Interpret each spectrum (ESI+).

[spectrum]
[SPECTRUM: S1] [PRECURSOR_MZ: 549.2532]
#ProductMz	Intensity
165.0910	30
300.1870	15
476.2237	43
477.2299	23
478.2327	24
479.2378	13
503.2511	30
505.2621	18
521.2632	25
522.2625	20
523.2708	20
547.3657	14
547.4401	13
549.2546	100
Mass differences fit CO2 to 505.2621. RT 752 s.

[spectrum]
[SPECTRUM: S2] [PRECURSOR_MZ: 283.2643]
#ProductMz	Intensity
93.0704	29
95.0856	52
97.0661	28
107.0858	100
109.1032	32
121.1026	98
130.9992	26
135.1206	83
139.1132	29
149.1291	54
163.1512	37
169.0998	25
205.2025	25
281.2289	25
Best ion formula, uncertain: C18H35O2+. Much of the strong signal is not assigned to this ion. RT 753 s.

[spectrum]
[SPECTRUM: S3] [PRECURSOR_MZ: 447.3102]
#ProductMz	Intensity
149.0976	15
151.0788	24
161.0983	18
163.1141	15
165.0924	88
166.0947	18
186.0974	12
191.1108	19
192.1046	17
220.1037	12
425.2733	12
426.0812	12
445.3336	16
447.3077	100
No annotation. RT 754 s.

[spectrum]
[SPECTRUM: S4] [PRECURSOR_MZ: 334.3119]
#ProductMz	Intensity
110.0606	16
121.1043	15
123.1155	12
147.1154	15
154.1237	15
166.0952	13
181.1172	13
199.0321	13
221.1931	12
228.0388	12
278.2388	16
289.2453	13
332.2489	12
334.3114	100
Best ion formula, uncertain: C22H40NO+. This scan alone may not settle the call. Much of the strong signal is not assigned to this ion. RT 758 s.

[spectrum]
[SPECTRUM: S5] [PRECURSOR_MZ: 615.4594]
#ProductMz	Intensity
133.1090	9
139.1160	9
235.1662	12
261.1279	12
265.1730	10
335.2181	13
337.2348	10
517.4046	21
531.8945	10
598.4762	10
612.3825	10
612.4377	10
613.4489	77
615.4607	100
Best ion formula, uncertain: C36H64NaO6+. The call may need more than this one scan. RT 761 s.

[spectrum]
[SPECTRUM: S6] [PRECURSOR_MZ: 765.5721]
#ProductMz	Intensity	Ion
215.1788	12	C16H23+
245.1534	14	C16H21O2+
309.2596	29
310.2617	12
337.2551	32	C17H37O6+
338.2582	8
355.2661	77
356.2673	25
357.2809	100	C24H37O2+
358.2869	18
373.2732	16	C24H37O3+
374.2818	7
729.5510	22
730.5546	14
Best ion formula, uncertain: C48H77O7+. This scan alone may not settle the call. RT 767 s.
Ranked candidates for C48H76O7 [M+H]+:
0.10 CC(CCC(=O)OC1CCC2(C)C(CCC3C2CC(O)C2(C)C(C(C)CCC(=O)O)CCC32)C1)C1CCC2C3CCC4CC(O)CCC4(C)C3CC(=O)C12C
0.05 CC(CCC(=O)OC1CCC2(C)C(C1)CC(O)C1C2CCC2(C)C(C(C)CCC(=O)O)CCC12)C1CCC2C3C(=O)CC4CC(O)CCC4(C)C3CCC12C
0.85 other

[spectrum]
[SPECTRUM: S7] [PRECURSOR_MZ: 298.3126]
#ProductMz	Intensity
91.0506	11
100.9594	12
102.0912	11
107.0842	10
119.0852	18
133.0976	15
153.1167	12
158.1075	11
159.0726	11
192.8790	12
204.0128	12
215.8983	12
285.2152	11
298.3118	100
Best ion formula, uncertain: C19H40NO+. This scan alone may not settle the call. RT 776 s.

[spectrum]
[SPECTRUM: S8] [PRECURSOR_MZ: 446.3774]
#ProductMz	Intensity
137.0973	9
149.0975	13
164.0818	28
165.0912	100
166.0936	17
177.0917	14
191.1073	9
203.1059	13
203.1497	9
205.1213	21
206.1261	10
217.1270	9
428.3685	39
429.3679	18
Mass differences fit H2O to 428.3685. RT 787 s.

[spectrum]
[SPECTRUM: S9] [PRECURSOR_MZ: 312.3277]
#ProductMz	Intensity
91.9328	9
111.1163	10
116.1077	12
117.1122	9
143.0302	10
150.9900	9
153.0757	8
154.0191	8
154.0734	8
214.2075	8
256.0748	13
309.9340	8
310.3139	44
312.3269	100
Best ion formula, uncertain: C20H42NO+. This scan alone may not settle the call. RT 790 s.

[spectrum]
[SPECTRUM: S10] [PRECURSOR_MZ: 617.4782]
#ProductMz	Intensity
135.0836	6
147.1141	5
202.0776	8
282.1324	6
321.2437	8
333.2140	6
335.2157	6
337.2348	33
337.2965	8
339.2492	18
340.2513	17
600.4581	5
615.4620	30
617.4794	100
Best ion formula, uncertain: C36H66NaO6+. This scan alone may not settle the call. RT 797 s.

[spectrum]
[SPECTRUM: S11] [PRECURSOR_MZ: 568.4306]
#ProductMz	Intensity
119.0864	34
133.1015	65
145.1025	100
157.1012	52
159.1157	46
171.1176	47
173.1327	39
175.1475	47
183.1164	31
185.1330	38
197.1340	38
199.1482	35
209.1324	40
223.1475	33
Fragments with one fitting formula: 173.1327 C13H17+, 157.1012 C12H13+, 133.1015 C10H13+, 119.0864 C9H11+. RT 807 s.

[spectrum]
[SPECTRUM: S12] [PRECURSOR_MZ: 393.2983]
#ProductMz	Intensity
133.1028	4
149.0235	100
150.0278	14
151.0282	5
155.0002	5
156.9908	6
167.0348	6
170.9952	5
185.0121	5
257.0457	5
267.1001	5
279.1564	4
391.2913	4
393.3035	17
Best ion formula, uncertain: C22H42NaO4+. This scan alone may not settle the call. RT 808 s.

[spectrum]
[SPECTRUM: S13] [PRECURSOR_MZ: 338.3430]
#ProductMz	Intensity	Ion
91.0541	42	C7H7+
95.0875	32
100.0759	59	C5H10NO+
109.0997	41	C8H13+
111.0827	31
114.0900	33	C6H12NO+
121.1012	31	C9H13+
135.1173	84	C10H15+
142.1212	36	C8H16NO+
149.1319	47	C11H17+
303.3032	35	C22H39+
304.3037	32
321.3135	38	C22H41O+
338.3414	100	precursor
A weak lead: FA 22:1 amide, C22H43NO, [M+H]+. RT 809 s.

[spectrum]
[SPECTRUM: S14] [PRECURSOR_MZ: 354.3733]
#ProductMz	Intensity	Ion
98.9868	6
102.0909	4	C5H12NO+
156.1326	4
175.1453	4
193.0427	4
228.2306	4	C14H30NO+
238.2204	4
254.1335	4
275.2436	4
284.2956	42	C18H38NO+
285.2966	7
297.1068	4
351.1848	4
354.3729	100	precursor
Ion C23H48NO+, likely [M+H]+ of C23H47NO; structure open. RT 830 s.

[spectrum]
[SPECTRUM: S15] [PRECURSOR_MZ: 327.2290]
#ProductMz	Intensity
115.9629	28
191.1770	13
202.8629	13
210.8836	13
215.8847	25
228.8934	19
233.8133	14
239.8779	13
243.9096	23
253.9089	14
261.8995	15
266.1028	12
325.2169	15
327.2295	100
Best ion formula, uncertain: C22H31O2+. This scan alone may not settle the call. Much of the strong signal is not assigned to this ion. RT 843 s.

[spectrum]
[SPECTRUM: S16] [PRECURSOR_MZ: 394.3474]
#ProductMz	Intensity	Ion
106.0644	1	C7H8N+
133.0899	1
134.0967	16	C9H12N+
135.1003	1
251.1669	1
322.2534	10	C23H32N+ from *C(C)(C)c1ccc(Nc2ccc(C(C)(C)CC(C)(C)C)cc2)cc1
323.2602	6
324.2650	2
325.2581	1
379.3170	1
394.3488	100	precursor
[M+H]+ of C28H43N, probably DODPA, CC(C)(C)CC(C)(C)c1ccc(Nc2ccc(C(C)(C)CC(C)(C)C)cc2)cc1. RT 847 s.
Ranked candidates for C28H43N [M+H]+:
0.70 DODPA, CC(C)(C)CC(C)(C)c1ccc(Nc2ccc(C(C)(C)CC(C)(C)C)cc2)cc1
0.12 CCCCCC(C)(C)c1ccc(Nc2ccc(C(C)(C)CCCCC)cc2)cc1
0.04 CCC(C)(C)C(C)(C)c1ccc(Nc2ccc(C(C)(C)C(C)(C)CC)cc2)cc1
0.14 other

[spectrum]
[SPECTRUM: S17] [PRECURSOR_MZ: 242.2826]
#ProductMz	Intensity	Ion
100.1119	25	C6H14N+
131.0594	10
142.1582	97	C9H20N+
143.0834	9
143.1636	17
172.0953	10
174.0303	10
183.0870	13
183.1740	14
184.2059	13	C12H26N+
186.2169	27
187.2264	12
226.1436	9
242.2829	100	precursor
[M]+ of C16H36N; best candidate, uncertain: Tetrabutylammonium, CCCC[N+](CCCC)(CCCC)CCCC. RT 969 s.
Ranked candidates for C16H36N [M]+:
0.58 Tetrabutylammonium, CCCC[N+](CCCC)(CCCC)CCCC
0.04 tributyl(2-methylpropyl)azanium, CCCC[N+](CCCC)(CCCC)CC(C)C
0.38 other

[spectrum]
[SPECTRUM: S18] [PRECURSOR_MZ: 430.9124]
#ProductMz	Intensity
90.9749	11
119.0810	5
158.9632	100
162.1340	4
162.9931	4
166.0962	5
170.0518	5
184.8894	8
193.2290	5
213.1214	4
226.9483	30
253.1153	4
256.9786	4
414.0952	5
Reads as inorganic or metal-containing ion. This scan alone may not settle the call. RT 973 s.

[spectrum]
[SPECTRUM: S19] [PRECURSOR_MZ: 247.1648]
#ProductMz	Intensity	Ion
107.0598	7	C6H7N2+
124.0864	100	C6H10N3+
125.0891	10
148.0860	35	C8H10N3+
165.1118	12	C8H13N4+
189.1120	5	C10H13N4+
Best ion formula, uncertain: C12H19N6+. RT 974 s.

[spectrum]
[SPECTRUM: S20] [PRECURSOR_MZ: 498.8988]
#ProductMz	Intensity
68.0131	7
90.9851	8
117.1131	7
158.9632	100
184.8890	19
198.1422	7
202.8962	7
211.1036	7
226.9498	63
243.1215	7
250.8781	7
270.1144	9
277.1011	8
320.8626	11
Reads as inorganic or metal-containing ion. This scan alone may not settle the call. RT 975 s.

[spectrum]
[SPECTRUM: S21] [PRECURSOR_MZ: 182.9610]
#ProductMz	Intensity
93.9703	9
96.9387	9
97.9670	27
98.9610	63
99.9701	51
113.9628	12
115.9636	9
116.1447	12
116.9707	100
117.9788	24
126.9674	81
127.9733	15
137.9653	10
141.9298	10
Reads as inorganic or metal-containing ion. RT 978 s.

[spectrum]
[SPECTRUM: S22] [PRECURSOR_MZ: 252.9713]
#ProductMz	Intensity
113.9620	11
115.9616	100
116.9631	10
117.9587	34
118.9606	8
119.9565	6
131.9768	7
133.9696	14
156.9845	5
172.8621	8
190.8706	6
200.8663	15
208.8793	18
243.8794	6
Reads as inorganic or metal-containing ion. RT 983 s.

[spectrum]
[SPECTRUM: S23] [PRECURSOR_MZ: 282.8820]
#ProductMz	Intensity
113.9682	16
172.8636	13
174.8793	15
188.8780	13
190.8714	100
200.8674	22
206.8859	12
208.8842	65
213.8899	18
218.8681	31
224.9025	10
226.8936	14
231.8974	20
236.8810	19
Reads as inorganic or metal-containing ion. RT 991 s.

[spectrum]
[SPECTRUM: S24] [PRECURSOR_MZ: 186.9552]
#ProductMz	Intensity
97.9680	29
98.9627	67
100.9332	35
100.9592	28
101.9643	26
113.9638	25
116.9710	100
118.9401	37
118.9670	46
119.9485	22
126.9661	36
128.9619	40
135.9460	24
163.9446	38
Reads as inorganic or metal-containing ion. This scan alone may not settle the call. RT 993 s.

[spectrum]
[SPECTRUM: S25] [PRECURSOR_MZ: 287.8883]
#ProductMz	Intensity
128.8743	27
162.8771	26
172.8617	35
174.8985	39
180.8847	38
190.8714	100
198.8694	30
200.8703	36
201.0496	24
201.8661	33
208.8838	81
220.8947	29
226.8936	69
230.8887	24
Best ion formula, uncertain: C4H5Cl2KNO5S+. This scan alone may not settle the call. Much of the strong signal is not assigned to this ion. RT 994 s.

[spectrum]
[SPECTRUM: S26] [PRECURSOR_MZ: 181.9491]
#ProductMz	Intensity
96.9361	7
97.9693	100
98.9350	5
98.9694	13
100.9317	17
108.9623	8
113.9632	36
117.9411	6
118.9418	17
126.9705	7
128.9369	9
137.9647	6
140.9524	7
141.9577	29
Reads as inorganic or metal-containing ion. RT 995 s.

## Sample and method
Listed for the study as a whole: Homo sapiens, Rattus norvegicus
Instrument: maXis
Preparation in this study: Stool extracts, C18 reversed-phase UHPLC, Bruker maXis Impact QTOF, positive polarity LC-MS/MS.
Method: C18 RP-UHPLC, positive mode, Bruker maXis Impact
Material: stool
Title: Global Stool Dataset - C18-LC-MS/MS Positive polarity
